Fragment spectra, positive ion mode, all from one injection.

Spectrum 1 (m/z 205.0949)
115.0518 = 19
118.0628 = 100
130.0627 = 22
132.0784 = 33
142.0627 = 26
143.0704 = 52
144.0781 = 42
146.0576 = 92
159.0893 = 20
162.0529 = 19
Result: [M+H]+ of C11H12N2O2, probably Tryptophan, NC(Cc1c[nH]c2ccccc12)C(=O)O. Class: Indoles and derivatives. (p = 0.72). tR 0.7 min.
Peak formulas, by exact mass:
  115.0518 C9H7+
  118.0628 C8H8N+ from *c1c[nH]c2ccccc12
  130.0627 C9H8N+ indolylmethyl (quinolinium)
  132.0784 C9H10N+ from *Cc1c[nH]c2ccccc12
  142.0627 C10H8N+
  144.0781 C10H10N+
  146.0576 C9H8NO+
  159.0893 C10H11N2+ tryptophan immonium
  162.0529 C9H8NO2+
Ranked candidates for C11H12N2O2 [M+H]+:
  Tryptophan, NC(Cc1c[nH]c2ccccc12)C(=O)O 0.72
  none of these 0.28

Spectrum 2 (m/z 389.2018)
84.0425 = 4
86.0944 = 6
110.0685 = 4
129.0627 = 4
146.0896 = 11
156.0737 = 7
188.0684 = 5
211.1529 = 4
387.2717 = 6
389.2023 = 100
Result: Tentative composition C16H29N4O7+. This ion alone may not settle the call. (p = 0.68). tR 0.7 min.
Peak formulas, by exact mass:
  84.0425 C4H6NO+
  86.0944 C5H12N+
  146.0896 C5H12N3O2+
  156.0737 C6H10N3O2+
  188.0684 C11H10NO2+
  211.1529 C10H19N4O+
  389.2023 C16H29N4O7+ (precursor)

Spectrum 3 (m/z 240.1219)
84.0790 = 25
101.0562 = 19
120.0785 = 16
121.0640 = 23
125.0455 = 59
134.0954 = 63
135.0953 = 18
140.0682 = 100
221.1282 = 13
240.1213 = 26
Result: Tentative composition C12H18NO4+. A better scan would help confirm this. (p = 0.75). tR 1.2 min.
Peak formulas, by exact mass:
  84.0790 C5H10N+
  120.0785 C8H10N+
  121.0640 C8H9O+
  134.0954 C9H12N+
  140.0682 C7H10NO2+
  240.1213 C12H18NO4+ (precursor)

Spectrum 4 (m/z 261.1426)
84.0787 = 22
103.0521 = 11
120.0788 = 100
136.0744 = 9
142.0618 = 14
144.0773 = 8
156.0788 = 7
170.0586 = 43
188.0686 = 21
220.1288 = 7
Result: Low-mass fragments fit 84.0787 C5H10N+. tR 1.6 min.

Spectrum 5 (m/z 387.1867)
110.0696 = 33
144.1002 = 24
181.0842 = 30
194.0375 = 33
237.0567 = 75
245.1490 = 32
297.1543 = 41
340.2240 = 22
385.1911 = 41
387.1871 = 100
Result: Unassigned. tR 2.3 min.

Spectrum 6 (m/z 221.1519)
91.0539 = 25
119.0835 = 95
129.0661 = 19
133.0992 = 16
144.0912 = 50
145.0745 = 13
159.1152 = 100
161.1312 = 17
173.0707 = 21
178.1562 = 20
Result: Ion formula C14H21O2+; adduct and structure open. A better scan would help confirm this. (p = 0.94). tR 3.0 min.
Peak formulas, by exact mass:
  91.0539 C7H7+
  119.0835 C9H11+
  133.0992 C10H13+
  159.1152 C12H15+
  161.1312 C12H17+

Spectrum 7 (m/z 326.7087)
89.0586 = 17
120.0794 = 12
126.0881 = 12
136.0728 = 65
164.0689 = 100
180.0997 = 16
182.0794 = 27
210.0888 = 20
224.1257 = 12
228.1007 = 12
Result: Low-mass fragments fit 120.0794 C8H10N+, 89.0586 C4H9O2+. tR 3.2 min.

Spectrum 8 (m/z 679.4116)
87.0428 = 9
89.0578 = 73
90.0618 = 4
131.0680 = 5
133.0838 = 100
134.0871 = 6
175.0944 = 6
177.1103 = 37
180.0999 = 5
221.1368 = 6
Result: Tentatively HO-PEG15-OH, OCCOCCOCCOCCOCCOCCOCCOCCOCCOCCOCCOCCOCCOCCOCCO (C30H62O16, [M+H]+). Class: Organooxygen compounds. (p = 0.68). tR 3.2 min.
Peak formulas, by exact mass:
  87.0428 C4H7O2+
  89.0578 C4H9O2+
  131.0680 C6H11O3+
  133.0838 C6H13O3+
  175.0944 C8H15O4+
  177.1103 C8H17O4+
  221.1368 C10H21O5+
Ranked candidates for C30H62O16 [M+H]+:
  HO-PEG15-OH, OCCOCCOCCOCCOCCOCCOCCOCCOCCOCCOCCOCCOCCOCCOCCO 0.68
  none of these 0.32

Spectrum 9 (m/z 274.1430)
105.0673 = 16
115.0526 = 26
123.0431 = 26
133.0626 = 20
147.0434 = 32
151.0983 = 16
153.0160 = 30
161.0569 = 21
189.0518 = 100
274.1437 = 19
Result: Tentatively O=C(C=CC=Cc1ccc(O)c(O)c1)N1CCCCC1 (C16H19NO3, [M+H]+). (p = 0.62). tR 3.8 min.
Peak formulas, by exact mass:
  105.0673 C8H9+
  115.0526 C9H7+
  123.0431 C7H7O2+
  133.0626 C9H9O+
  147.0434 C9H7O2+
  161.0569 C10H9O2+
  189.0518 C11H9O3+
Ranked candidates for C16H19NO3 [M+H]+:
  O=C(C=CC=Cc1ccc(O)c(O)c1)N1CCCCC1 0.62
  O=C(C=CC=Cc1cccc(O)c1O)N1CCCCC1 (in silico) 0.03
  none of these 0.35

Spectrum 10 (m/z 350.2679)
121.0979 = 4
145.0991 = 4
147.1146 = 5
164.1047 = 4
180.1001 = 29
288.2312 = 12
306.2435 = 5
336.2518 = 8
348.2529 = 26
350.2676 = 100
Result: Ion C21H36NO3+, likely [M+H]+ of C21H35NO3; structure open. (p = 0.84). tR 4.0 min.
Peak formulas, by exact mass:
  145.0991 C11H13+
  147.1146 C11H15+
  164.1047 C10H14NO+
  180.1001 C10H14NO2+
  288.2312 C19H30NO+
  336.2518 C20H34NO3+
  350.2676 C21H36NO3+ (precursor)
Ranked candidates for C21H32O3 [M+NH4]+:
  oxymetholone, CC12CC(=CO)C(=O)CC1CCC1C2CCC2(C)C1CCC2(C)O 0.12
  Alfaxalone, CC(=O)C1CCC2C3CCC4CC(O)CCC4(C)C3C(=O)CC12C 0.05
  none of these 0.83

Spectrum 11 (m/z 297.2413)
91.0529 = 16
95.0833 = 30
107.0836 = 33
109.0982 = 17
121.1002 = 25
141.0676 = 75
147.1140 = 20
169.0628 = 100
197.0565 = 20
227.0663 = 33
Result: Ion formula C18H33O3+; adduct and structure open. A better scan would help confirm this. Much of the strong signal is not assigned to this ion. tR 5.0 min.

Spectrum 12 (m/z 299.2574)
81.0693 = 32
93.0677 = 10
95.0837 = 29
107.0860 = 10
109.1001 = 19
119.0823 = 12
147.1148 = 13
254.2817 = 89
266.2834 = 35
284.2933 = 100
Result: Ion formula C18H35O3+; adduct and structure open. A better scan would help confirm this. Much of the strong signal is not assigned to this ion. tR 5.3 min.

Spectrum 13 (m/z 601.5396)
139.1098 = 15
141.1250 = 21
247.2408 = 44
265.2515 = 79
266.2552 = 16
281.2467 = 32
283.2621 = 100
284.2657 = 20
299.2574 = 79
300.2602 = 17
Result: Tentative composition C36H73O6+. Class: Fatty Acyls. (p = 0.65). tR 6.2 min.
Peak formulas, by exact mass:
  139.1098 C9H15O+
  141.1250 C9H17O+
  247.2408 C18H31+
  265.2515 C18H33O+
  281.2467 C18H33O2+
  283.2621 C18H35O2+
  299.2574 C18H35O3+

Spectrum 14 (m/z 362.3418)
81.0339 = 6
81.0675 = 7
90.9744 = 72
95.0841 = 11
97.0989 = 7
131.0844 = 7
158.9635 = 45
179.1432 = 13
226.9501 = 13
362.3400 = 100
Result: Tentative composition C24H44NO+. Much of the strong signal is not assigned to this ion. tR 7.4 min.

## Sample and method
Sample origin: Homo sapiens
MS platform: maXis
This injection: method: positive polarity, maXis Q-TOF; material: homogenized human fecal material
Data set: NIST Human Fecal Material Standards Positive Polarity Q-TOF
